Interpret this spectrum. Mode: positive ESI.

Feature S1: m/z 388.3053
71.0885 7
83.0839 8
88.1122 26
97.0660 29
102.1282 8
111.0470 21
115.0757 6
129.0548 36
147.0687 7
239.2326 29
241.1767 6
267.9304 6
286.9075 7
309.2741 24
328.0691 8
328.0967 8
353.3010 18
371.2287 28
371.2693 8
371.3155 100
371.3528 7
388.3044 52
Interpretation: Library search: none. No formula scored well. Low-mass fragments fit 102.1282 C6H16N+, 97.0660 C6H9O+, 88.1122 C5H14N+. tR 3.4 min.

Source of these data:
Organism or sample type: Mus musculus
Health: diabetic
Enos background: +/+
Genotype: db/db
Material: plasma
Study: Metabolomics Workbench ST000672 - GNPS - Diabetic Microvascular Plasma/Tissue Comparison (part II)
Tags: Metabolomics Workbench, ST000672, MS analysis
